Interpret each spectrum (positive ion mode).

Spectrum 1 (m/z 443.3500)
Top (> 60 %): m/z 443.3540 [C29H47O3+ (precursor)]
High (25–60 %): m/z 427.3211 [C28H43O3+]
Mid (5–25 %): m/z 57.0704 [C4H9+] 69.0703 [C5H9+] 71.0858 [C5H11+] 81.0701 [C6H9+] 83.0857 [C6H11+] 85.1014 [C6H13+] 95.0857 [C7H11+] 97.1012 [C7H13+] 107.0857 [C8H11+] 109.1013 [C8H13+] 133.1013 135.1169 [C10H15+] 151.1483 [C11H19+] 239.1796 [C18H23+] 257.1892 [C18H25O+] 340.2770 [C24H36O+•] 381.3155 [C27H41O+] 407.3322 [C29H43O+] 425.3458
Low (≤ 5 %): m/z 93.0699 [C7H9+] 119.0856 [C9H11+] 121.1013 123.1171 [C9H15+] 145.1013 [C11H13+] 147.1171 [C11H15+] 149.1332 [C11H17+] 173.0960 [C12H13O+] 183.1170 [C14H15+] 185.1330 [C14H17+] 197.1320 [C15H17+] 199.1484 [C15H19+] 201.1279 [C14H17O+] 285.1859 [C19H25O2+] 379.3376 [C28H43+]
Which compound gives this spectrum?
The ion is C29H47O3+. A better scan would help confirm this. Observed at 5.7 min.

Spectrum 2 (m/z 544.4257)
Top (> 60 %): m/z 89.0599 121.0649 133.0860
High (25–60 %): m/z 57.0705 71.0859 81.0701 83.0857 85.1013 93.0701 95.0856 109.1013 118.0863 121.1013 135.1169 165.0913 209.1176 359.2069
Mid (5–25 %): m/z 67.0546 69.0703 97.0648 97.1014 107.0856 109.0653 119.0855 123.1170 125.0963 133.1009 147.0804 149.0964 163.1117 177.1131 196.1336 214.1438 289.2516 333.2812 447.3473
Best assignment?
Fragments with one fitting formula: 135.1169 C10H15+, 123.1170 C9H15+, 119.0855 C9H11+, 118.0863 C5H12NO2+, 109.1013 C8H13+, 109.0653 C7H9O+, 107.0856 C8H11+, 97.1014 C7H13+, 95.0856 C7H11+, 93.0701 C7H9+, 89.0599 C4H9O2+, 85.1013 C6H13+, 83.0857 C6H11+, 81.0701 C6H9+, 71.0859 C5H11+, 69.0703 C5H9+, 67.0546 C5H7+, 57.0705 C4H9+. Possible markers: 89.0599 (polyethylene glycol unit). Observed at 5.7 min.

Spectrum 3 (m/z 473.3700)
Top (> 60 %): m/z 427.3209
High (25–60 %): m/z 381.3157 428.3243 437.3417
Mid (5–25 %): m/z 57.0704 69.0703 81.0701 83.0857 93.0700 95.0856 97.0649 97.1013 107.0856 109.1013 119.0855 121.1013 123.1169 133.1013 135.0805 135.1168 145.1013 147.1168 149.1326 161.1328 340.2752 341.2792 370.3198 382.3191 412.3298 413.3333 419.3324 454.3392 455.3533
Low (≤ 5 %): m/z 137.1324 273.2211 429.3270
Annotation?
Fragments with one fitting formula: 161.1328 C12H17+, 149.1326 C11H17+, 147.1168 C11H15+, 145.1013 C11H13+, 135.1168 C10H15+, 123.1169 C9H15+, 119.0855 C9H11+, 109.1013 C8H13+, 107.0856 C8H11+, 97.1013 C7H13+, 95.0856 C7H11+, 93.0700 C7H9+, 83.0857 C6H11+, 81.0701 C6H9+, 69.0703 C5H9+, 57.0704 C4H9+. Observed at 5.7 min.

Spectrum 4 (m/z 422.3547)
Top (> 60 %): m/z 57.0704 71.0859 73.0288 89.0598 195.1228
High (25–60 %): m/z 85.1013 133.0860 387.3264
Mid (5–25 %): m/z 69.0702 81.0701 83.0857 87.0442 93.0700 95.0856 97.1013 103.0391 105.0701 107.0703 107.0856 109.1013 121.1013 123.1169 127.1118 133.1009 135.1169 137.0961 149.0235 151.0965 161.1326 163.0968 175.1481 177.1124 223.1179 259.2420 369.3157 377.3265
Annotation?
Fragments with one fitting formula: 161.1326 C12H17+, 135.1169 C10H15+, 123.1169 C9H15+, 109.1013 C8H13+, 107.0856 C8H11+, 107.0703 C4H11O3+, 105.0701 C8H9+, 103.0391 C4H7O3+, 97.1013 C7H13+, 95.0856 C7H11+, 93.0700 C7H9+, 89.0598 C4H9O2+, 87.0442 C4H7O2+, 85.1013 C6H13+, 83.0857 C6H11+, 81.0701 C6H9+, 73.0288 C3H5O2+, 71.0859 C5H11+, 69.0702 C5H9+, 57.0704 C4H9+. Possible markers: 89.0598 (polyethylene glycol unit). Observed at 5.7 min.

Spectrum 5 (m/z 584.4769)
Top (> 60 %): m/z 89.0598 [C4H9O2+]
High (25–60 %): m/z 133.0860
Mid (5–25 %): m/z 57.0704 [C4H9+] 71.0859 [C5H11+] 73.0651 [C4H9O+] 83.0857 [C6H11+] 85.1014 [C6H13+] 87.0442 [C4H7O2+] 97.1013 [C7H13+] 117.0910 [C6H13O2+] 177.1123 [C8H17O4+] 371.2278 [C16H35O9+]
Low (≤ 5 %): m/z 69.0703 [C5H9+] 81.0701 [C6H9+] 93.0700 95.0856 [C7H11+] 99.0441 99.1168 107.0703 107.0856 109.1013 111.0805 111.1168 121.1013 149.0965 151.1120 167.1068 183.1017 195.1018 285.2786 [C18H37O2+] 329.3051 447.3473 567.4480
Which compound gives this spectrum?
[M+NH4]+ of C30H62O9; a weak lead is CCCCCCCCCCCCCCOCCOCCOCCOCCOCCOCCOCCOCCO or something close to it. Observed at 5.7 min.
Structure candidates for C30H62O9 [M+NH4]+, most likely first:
  CCCCCCCCCCCCCCOCCOCCOCCOCCOCCOCCOCCOCCO 0.58
  something else 0.42

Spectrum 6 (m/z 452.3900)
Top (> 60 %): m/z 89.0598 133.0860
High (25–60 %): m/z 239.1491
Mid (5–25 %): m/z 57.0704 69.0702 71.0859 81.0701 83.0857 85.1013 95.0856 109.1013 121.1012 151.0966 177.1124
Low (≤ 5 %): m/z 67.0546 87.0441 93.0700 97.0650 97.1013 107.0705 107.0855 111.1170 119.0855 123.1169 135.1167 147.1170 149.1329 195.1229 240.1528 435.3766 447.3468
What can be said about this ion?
Fragments with one fitting formula: 109.1013 C8H13+, 95.0856 C7H11+, 89.0598 C4H9O2+, 85.1013 C6H13+, 83.0857 C6H11+, 81.0701 C6H9+, 71.0859 C5H11+, 69.0702 C5H9+, 57.0704 C4H9+. Possible markers: 89.0598 (polyethylene glycol unit). Observed at 5.7 min.

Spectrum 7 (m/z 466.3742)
Top (> 60 %): m/z 89.0598 133.0860 239.1491 [C10H23O6+]
High (25–60 %): m/z 57.0704 [C4H9+] 71.0859 [C5H11+] 73.0288 [C3H5O2+]
Mid (5–25 %): m/z 69.0703 [C5H9+] 81.0702 [C6H9+] 83.0857 [C6H11+] 85.1013 [C6H13+] 87.0443 [C4H7O2+] 93.0700 [C7H9+] 95.0857 [C7H11+] 97.1013 [C7H13+] 107.0857 [C8H11+] 109.1013 [C8H13+] 111.1169 [C8H15+] 121.1013 123.1169 [C9H15+] 135.1168 [C10H15+] 149.1325 [C11H17+] 151.0968 [C6H15O4+] 177.1124 195.1228 [C8H19O5+] 421.3533 [C23H49O6+] 447.3446 448.3419
Low (≤ 5 %): m/z 55.0548 [C4H7+] 67.0546 [C5H7+] 97.0651 [C6H9O+] 99.0442 107.0701 [C4H11O3+] 119.0855 [C9H11+] 125.0961 131.0705 [C6H11O3+] 267.1438 [C11H23O7+]
Identity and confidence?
C24H52NO7+; most likely C24H48O7 as [M+NH4]+. No structure assigned. A better scan would help confirm this. Observed at 5.7 min.
Structure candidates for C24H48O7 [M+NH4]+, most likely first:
  CCCCCCCCCCCCCC(=O)OCCOCCOCCOCCOCCO 0.06
  CCCCCCCCCCCCCOCCOCCOCCOCCOCCOC=O (in silico) 0.05
  CCCCCCCCCCCCOCCOCCOCCOCCOCCOC(C)=O 0.03
  something else 0.86

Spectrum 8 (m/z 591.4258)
Top (> 60 %): m/z 411.3624 [C29H47O+]
Mid (5–25 %): m/z 81.0701 [C6H9+] 412.3658 429.3728 [C29H49O2+]
Low (≤ 5 %): m/z 85.0285 95.0855 107.0492 109.1012 157.1013
Best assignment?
[M+H]+ of C35H58O7; a weak lead is CCC(CCC(C)C1CCC2C3C(=O)C=C4CC(OC5OC(CO)C(O)C(O)C5O)CCC4(C)C3CCC12C)C(C)C or something close to it. Observed at 5.7 min.
Structure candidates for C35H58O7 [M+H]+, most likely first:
  CCC(CCC(C)C1CCC2C3C(=O)C=C4CC(OC5OC(CO)C(O)C(O)C5O)CCC4(C)C3CCC12C)C(C)C 0.67
  something else 0.33

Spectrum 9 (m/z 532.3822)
Top (> 60 %): m/z 57.0704 [C4H9+] 125.0962 127.1119 [C8H15O+] 227.1281 [C12H19O4+] 327.2533 [C19H35O4+] 371.2432 [C20H35O6+]
High (25–60 %): m/z 81.0701 [C6H9+] 95.0856 [C7H11+] 97.1014 [C7H13+] 109.1013 [C8H13+] 189.1124 [C9H17O4+] 497.3456 [C28H49O7+]
Mid (5–25 %): m/z 55.0548 [C4H7+] 67.0546 [C5H7+] 69.0703 [C5H9+] 71.0859 [C5H11+] 73.0288 [C3H5O2+] 83.0859 [C6H11+] 93.0700 [C7H9+] 95.0492 [C6H7O+] 99.0442 [C5H7O2+] 107.0857 [C8H11+] 119.0855 [C9H11+] 121.1012 133.1013 135.0805 [C9H11O+] 139.0755 [C8H11O2+] 147.1170 [C11H15+] 161.1326 [C12H17+] 171.1029 187.1480 [C14H19+] 233.1144 247.1696 [C16H23O2+] 313.2732 [C19H37O3+] 321.2406 447.3469
Which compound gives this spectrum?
Ion formula probably C28H54NO8+. Observed at 5.7 min.

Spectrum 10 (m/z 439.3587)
Top (> 60 %): m/z 439.3596 [C30H47O2+ (precursor)]
High (25–60 %): m/z 409.3471 [C29H45O+] 421.3490 [C30H45O+]
Mid (5–25 %): m/z 57.0704 [C4H9+] 69.0703 [C5H9+] 81.0701 [C6H9+] 83.0857 [C6H11+] 87.0442 [C4H7O2+] 93.0700 [C7H9+] 95.0856 [C7H11+] 97.1012 [C7H13+] 107.0856 [C8H11+] 109.1013 [C8H13+] 121.1012 133.1013 135.1169 [C10H15+] 149.1325 [C11H17+] 163.1482 [C12H19+] 175.1486 [C13H19+] 259.2055 [C18H27O+] 375.3267 [C25H43O2+] 385.3097 [C26H41O2+] 403.3210
Low (≤ 5 %): m/z 67.0546 [C5H7+] 71.0859 [C5H11+] 85.1014 [C6H13+] 89.0597 111.1170 [C8H15+] 119.0857 [C9H11+] 123.1168 [C9H15+] 137.1327 [C10H17+] 161.1324 [C12H17+] 283.2063 [C20H27O+] 376.3296 386.3145 422.3536
What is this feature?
Ion formula probably C30H47O2+. A better scan would help confirm this. Observed at 5.7 min.

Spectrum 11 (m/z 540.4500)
Top (> 60 %): m/z 89.0599 264.2686 [C18H34N+] 265.2719
High (25–60 %): m/z 133.0860 340.3215
Mid (5–25 %): m/z 57.0704 [C4H9+] 59.0497 [C3H7O+] 67.0547 [C5H7+] 69.0703 [C5H9+] 71.0859 [C5H11+] 81.0701 [C6H9+] 82.0654 83.0857 [C6H11+] 85.1014 [C6H13+] 87.0442 [C4H7O2+] 93.0700 [C7H9+] 95.0856 [C7H11+] 97.1013 [C7H13+] 99.0442 [C5H7O2+] 102.0915 107.0857 [C8H11+] 109.1013 [C8H13+] 121.1013 123.1169 [C9H15+] 133.1009 135.1169 [C10H15+] 171.1382 [C10H19O2+] 172.1416 177.1123 252.2686 [C17H34N+] 253.2719 266.2753 282.2788 [C18H36NO+] 283.2575 283.2858 521.5129
What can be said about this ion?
Ion formula probably C28H62NO8+. A better scan would help confirm this. Observed at 5.7 min.

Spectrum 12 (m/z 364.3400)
Top (> 60 %): m/z 89.0598 151.0966 [C6H15O4+]
Mid (5–25 %): m/z 57.0704 [C4H9+] 71.0859 [C5H11+] 85.1014 [C6H13+] 107.0703 [C4H11O3+] 133.0860 347.3165 [C20H43O4+]
Low (≤ 5 %): m/z 69.0703 81.0700 83.0857 95.0855 97.1013 109.1013
Which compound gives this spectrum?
[M+NH4]+ of C20H42O4; a weak lead is 2-[2-(2-tetradecoxyethoxy)ethoxy]ethanol, CCCCCCCCCCCCCCOCCOCCOCCO or something close to it. Observed at 5.7 min.
Structure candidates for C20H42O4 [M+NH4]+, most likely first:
  2-[2-(2-tetradecoxyethoxy)ethoxy]ethanol, CCCCCCCCCCCCCCOCCOCCOCCO 0.63
  something else 0.37

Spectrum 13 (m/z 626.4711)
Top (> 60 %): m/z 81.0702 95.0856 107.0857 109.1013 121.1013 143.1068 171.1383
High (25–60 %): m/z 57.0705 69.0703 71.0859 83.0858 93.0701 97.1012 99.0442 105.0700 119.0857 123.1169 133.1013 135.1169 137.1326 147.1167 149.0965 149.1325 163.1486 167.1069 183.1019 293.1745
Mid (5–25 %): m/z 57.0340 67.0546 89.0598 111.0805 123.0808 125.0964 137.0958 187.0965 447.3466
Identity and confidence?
Fragments with one fitting formula: 163.1486 C12H19+, 149.1325 C11H17+, 147.1167 C11H15+, 137.1326 C10H17+, 135.1169 C10H15+, 123.1169 C9H15+, 119.0857 C9H11+, 109.1013 C8H13+, 107.0857 C8H11+, 105.0700 C8H9+, 97.1012 C7H13+, 95.0856 C7H11+, 93.0701 C7H9+, 89.0598 C4H9O2+, 83.0858 C6H11+, 81.0702 C6H9+, 71.0859 C5H11+, 69.0703 C5H9+, 67.0546 C5H7+, 57.0705 C4H9+, 57.0340 C3H5O+. Possible markers: 89.0598 (polyethylene glycol unit). Observed at 5.7 min.

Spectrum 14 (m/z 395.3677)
Top (> 60 %): m/z 81.0701 [C6H9+] 95.0856 [C7H11+] 145.1013 [C11H13+] 159.1171 [C12H15+] 395.3680 [C29H47+ (precursor)]
High (25–60 %): m/z 57.0704 [C4H9+] 67.0546 [C5H7+] 69.0703 [C5H9+] 71.0859 [C5H11+] 83.0857 [C6H11+] 85.1014 [C6H13+] 89.0598 93.0700 [C7H9+] 97.1013 [C7H13+] 105.0700 [C8H9+] 107.0857 [C8H11+] 109.1013 [C8H13+] 121.1012 123.1168 [C9H15+] 131.0858 [C10H11+] 133.1012 135.1169 [C10H15+] 147.1168 [C11H15+] 173.1326 [C13H17+]
Mid (5–25 %): m/z 55.0548 [C4H7+] 91.0542 [C7H7+] 111.1168 [C8H15+] 119.0858 [C9H11+] 133.0862 137.1326 [C10H17+] 149.1324 [C11H17+] 157.1016 [C12H13+] 161.1326 [C12H17+] 187.1481 [C14H19+] 359.2944 377.3043
Identity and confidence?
C29H47+; most likely C29H50O2 as [M+H-2H2O]+. No structure assigned. Observed at 5.7 min.

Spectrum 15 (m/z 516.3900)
Top (> 60 %): m/z 123.0805 313.2732 [C19H37O3+] 481.3518 [C28H49O6+]
High (25–60 %): m/z 57.0704 [C4H9+] 81.0701 [C6H9+] 95.0856 [C7H11+] 141.0911 [C8H13O2+] 151.0755 [C9H11O2+] 187.0967 [C9H15O4+] 243.1228 [C12H19O5+] 363.1729
Mid (5–25 %): m/z 67.0547 [C5H7+] 69.0702 [C5H9+] 71.0859 [C5H11+] 79.0545 [C6H7+] 83.0857 [C6H11+] 85.1013 [C6H13+] 95.0493 [C6H7O+] 97.0649 [C6H9O+] 97.1013 [C7H13+] 99.0441 [C5H7O2+] 105.0699 [C8H9+] 109.1014 [C8H13+] 123.1168 [C9H15+] 125.0598 [C7H9O2+] 143.0705 [C7H11O3+] 161.0960 [C11H13O+] 165.0911 [C10H13O2+] 169.0863 [C9H13O3+] 207.1016 [C12H15O3+] 225.1124 [C12H17O4+] 239.2374 [C16H31O+] 251.0464 307.1085 447.3475 482.3563
Which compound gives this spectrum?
Ion formula probably C28H54NO7+. Observed at 5.7 min.

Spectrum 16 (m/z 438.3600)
Top (> 60 %): m/z 375.3262 [C25H43O2+] 385.3105 [C26H41O2+] 403.3209 [C26H43O3+]
High (25–60 %): m/z 81.0701 [C6H9+] 95.0856 [C7H11+] 109.1013 [C8H13+] 235.1695 [C15H23O2+]
Mid (5–25 %): m/z 57.0704 [C4H9+] 69.0702 [C5H9+] 71.0859 [C5H11+] 83.0857 [C6H11+] 85.1014 [C6H13+] 93.0700 [C7H9+] 97.1013 [C7H13+] 99.0442 [C5H7O2+] 107.0856 [C8H11+] 111.1170 [C8H15+] 119.0857 [C9H11+] 121.1012 123.1168 [C9H15+] 133.1012 135.1169 [C10H15+] 137.1324 [C10H17+] 147.1170 [C11H15+] 149.1329 [C11H17+] 161.1328 [C12H17+] 163.1481 [C12H19+] 175.1482 [C13H19+] 181.1225 [C11H17O2+] 207.1383 [C13H19O2+] 221.1541 [C14H21O2+] 357.3156 [C25H41O+] 376.3306 386.3138 421.3400 438.3541 [C26H48NO4+ (precursor)]
What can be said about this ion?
C26H48NO4+; most likely C26H44O4 as [M+NH4]+. No structure assigned. A better scan would help confirm this. Observed at 5.8 min.

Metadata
Organism or sample type: Homo sapiens
Instrument: Q Exactive
Preparation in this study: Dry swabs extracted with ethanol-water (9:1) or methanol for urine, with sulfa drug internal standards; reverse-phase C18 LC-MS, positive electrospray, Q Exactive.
Sample metadata: extract: ethanol-water (9:1); clinical group: healthy; method: C18 positive ESI, Q Exactive; material: nasal cavity
Project: Amerindians UrbanizationGradient
